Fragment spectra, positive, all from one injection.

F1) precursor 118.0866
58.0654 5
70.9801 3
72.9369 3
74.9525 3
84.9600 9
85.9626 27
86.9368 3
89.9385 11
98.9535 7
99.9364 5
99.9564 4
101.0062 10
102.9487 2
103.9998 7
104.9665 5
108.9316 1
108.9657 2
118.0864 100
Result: Tentative composition C5H12NO2+. This scan alone may not settle the call. RT 24.3 min.

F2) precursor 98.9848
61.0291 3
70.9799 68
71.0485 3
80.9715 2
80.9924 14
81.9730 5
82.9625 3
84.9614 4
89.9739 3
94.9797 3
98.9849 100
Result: Reads as inorganic or metal-containing ion. Confidence 0.80. RT 24.4 min.

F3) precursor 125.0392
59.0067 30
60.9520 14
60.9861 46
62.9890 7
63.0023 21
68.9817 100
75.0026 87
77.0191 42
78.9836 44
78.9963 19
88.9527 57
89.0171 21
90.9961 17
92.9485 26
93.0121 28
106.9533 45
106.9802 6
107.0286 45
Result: Likely aluminium adduct ion: AlC2H10O4+. Confidence 0.68. RT 24.4 min.

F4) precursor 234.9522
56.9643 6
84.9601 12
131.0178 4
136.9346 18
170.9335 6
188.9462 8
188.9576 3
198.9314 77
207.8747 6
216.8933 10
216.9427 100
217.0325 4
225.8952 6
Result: Reads as inorganic or metal-containing ion. Confidence 0.80. RT 24.5 min.

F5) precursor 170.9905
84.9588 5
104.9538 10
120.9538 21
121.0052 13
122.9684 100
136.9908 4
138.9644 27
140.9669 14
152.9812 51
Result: Reads as inorganic or metal-containing ion. Confidence 0.80. RT 24.5 min.

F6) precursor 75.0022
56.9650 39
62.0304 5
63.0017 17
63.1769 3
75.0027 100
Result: Reads as inorganic or metal-containing ion. Confidence 0.80. RT 24.6 min.

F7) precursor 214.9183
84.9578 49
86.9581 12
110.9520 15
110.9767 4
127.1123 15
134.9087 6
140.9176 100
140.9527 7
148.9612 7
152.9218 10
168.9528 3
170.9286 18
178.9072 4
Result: Reads as inorganic or metal-containing ion. Confidence 0.80. RT 24.6 min.

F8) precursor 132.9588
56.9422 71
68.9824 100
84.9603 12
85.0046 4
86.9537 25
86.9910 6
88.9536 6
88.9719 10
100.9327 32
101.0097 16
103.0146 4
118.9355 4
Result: Reads as inorganic or metal-containing ion. Confidence 0.80. RT 24.6 min.

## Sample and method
Acquired on: 6545 Q-TOF LC/MS
Study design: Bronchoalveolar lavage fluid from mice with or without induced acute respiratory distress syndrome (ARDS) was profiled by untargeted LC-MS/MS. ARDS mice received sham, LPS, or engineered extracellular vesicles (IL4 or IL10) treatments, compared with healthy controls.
Run type: blank
Dataset: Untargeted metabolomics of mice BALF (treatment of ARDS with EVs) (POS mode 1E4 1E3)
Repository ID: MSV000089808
